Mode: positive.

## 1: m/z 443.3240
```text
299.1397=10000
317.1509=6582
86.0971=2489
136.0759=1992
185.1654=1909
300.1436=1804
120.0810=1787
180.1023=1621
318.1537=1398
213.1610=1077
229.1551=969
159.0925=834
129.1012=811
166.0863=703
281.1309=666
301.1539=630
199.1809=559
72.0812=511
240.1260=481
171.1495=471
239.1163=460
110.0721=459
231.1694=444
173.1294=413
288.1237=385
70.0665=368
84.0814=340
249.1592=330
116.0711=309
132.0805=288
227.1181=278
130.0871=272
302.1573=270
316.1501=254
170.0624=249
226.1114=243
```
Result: Small ions: 159.0925 C10H11N2+, 136.0759 C8H10NO+, 86.0971 C5H12N+, 72.0812 C4H10N+. Formula: undetermined. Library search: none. Retention 3.2 min.

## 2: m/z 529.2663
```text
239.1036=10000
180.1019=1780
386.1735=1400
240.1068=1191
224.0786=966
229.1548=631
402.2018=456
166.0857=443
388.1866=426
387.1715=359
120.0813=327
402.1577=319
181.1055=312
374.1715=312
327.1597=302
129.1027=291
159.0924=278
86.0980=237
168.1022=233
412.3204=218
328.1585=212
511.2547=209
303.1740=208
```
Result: Candidate ion formulas, none certain: C27H37N4O7+ 0.09. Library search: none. Retention 3.6 min.

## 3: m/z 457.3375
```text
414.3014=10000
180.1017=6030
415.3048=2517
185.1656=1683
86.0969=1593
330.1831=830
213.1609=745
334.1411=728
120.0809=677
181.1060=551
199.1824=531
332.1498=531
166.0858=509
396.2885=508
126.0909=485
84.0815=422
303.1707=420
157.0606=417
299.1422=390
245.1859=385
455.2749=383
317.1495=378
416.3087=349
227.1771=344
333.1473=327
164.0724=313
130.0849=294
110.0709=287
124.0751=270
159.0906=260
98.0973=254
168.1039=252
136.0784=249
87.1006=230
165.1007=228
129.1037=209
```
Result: Small ions: 86.0969 C5H12N+. Formula: undetermined. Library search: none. Retention 3.5 min.

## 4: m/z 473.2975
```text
86.0971=10000 = C5H12N+
215.1395=8394 = C10H19N2O3+
180.1028=7783 = C10H14NO2+
120.0810=7388
348.1571=5400
129.1024=4673 = C6H13N2O+
201.1237=4597 = C9H17N2O3+
169.0612=4297 = C7H9N2O3+
110.0715=3972 = C5H8N3+
197.1298=3784
243.1334=3472 = C11H19N2O4+
229.1552=3372 = C11H21N2O3+
136.0768=3015 = C8H10NO+
123.0569=2693
229.1178=2632 = C10H17N2O4+
84.0814=2339 = C5H10N+
107.0497=2307 = C7H7O+
185.1657=2307 = C10H21N2O+
349.1574=2299
297.1125=1967
70.0661=1960 = C4H8N+
273.1479=1936
199.1815=1892 = C11H23N2O+
156.0769=1814 = C6H10N3O2+
255.1033=1772
159.0950=1642
125.0706=1572 = C6H9N2O+
157.1348=1560 = C8H17N2O+
143.1173=1526 = C7H15N2O+
216.1413=1492
166.0870=1464 = C9H12NO2+
132.1024=1458 = C6H14NO2+
171.1130=1448 = C8H15N2O2+
72.0818=1442 = C4H10N+
102.0548=1432 = C4H8NO2+
116.0706=1407 = C5H10NO2+
```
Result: Best ion formula, uncertain: C22H41N4O7+. Retention 3.1 min.

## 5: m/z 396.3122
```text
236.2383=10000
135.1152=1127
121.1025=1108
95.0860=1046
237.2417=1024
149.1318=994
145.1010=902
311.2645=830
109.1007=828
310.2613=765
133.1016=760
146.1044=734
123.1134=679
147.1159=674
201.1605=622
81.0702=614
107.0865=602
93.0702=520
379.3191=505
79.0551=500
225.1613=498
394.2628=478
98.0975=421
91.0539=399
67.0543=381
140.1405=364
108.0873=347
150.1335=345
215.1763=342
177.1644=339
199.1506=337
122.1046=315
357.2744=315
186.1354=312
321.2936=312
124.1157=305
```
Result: Candidate ion formulas, none certain: C23H42NO4+ 0.67. If C23H42NO4+: fragment formulas: 236.2383 C16H30N+, 149.1318 C11H17+, 145.1010 C11H13+, 133.1016 C10H13+, 109.1007 C8H13+, 107.0865 C8H11+, 98.0975 C6H12N+, 95.0860 C7H11+, 93.0702 C7H9+, 81.0702 C6H9+, 79.0551 C6H7+. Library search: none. Retention 4.9 min.

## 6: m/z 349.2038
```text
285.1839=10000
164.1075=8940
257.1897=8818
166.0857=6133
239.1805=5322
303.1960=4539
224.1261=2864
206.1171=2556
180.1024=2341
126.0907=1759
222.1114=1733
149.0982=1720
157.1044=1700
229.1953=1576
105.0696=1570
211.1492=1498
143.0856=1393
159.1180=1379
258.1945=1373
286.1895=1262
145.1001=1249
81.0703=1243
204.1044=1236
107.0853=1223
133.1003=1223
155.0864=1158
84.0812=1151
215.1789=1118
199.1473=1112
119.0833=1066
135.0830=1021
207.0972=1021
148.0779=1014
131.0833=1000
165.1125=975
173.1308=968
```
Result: Small ions: 164.1075 C10H14NO+, 155.0864 C12H11+, 143.0856 C11H11+, 107.0853 C8H11+, 105.0696 C8H9+, 84.0812 C5H10N+, 81.0703 C6H9+. Candidate ion formulas, none certain: C21H25N4O+ 0.27. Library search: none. Retention 3.8 min.

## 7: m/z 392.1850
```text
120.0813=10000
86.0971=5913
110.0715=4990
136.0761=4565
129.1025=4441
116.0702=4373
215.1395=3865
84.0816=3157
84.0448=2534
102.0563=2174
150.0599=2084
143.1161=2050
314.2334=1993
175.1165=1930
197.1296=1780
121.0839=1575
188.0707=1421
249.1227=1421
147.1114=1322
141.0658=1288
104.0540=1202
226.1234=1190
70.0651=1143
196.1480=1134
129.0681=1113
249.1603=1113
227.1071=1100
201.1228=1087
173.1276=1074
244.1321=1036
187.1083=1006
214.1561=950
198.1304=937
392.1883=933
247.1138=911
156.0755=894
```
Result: Small ions: 141.0658 C6H9N2O2+, 136.0761 C8H10NO+, 129.1025 C6H13N2O+, 116.0702 C5H10NO2+, 110.0715 C5H8N3+, 86.0971 C5H12N+, 84.0816 C5H10N+, 84.0448 C4H6NO+, 70.0651 C4H8N+. Formula: undetermined. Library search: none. Retention 2.4 min.

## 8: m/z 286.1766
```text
214.0977=10000
143.1180=9756 = C7H15N2O+
86.0964=8843 = C5H12N+
116.0709=7305 = C5H10NO2+
129.1021=7285 = C6H13N2O+
159.0919=4460 = C10H11N2+
186.1033=3660 = C11H12N3+
156.0699=3193
171.0912=2957 = C11H11N2+
72.0818=2437 = C4H10N+
70.0657=2410 = C4H8N+
84.0815=2268 = C5H10N+
260.1039=1775
110.0709=1736 = C5H8N3+
242.0924=1671
215.1008=1610
185.0964=1324
120.0812=1315
160.0963=1050
146.0828=1027
144.1207=917
172.0928=839
128.1067=706 = C7H14NO+
132.0847=693
158.0985=671
175.1215=667
144.0792=654
217.0856=654
157.0946=583
184.0867=583 = C11H10N3+
136.0756=567 = C8H10NO+
229.1529=554
147.1135=544 = C6H15N2O2+
216.1034=541
187.1026=531
168.0764=486 = C7H10N3O2+
```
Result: Likely formula C13H23N3O4 ([M+H]+, ion C13H24N3O4+). Retention 2.3 min.

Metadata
Sample origin: Homo sapiens
Instrument: maXis
Preparation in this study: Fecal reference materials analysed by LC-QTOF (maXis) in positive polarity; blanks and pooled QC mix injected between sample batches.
Material: homogenized human fecal material
Method: positive polarity, maXis Q-TOF
Data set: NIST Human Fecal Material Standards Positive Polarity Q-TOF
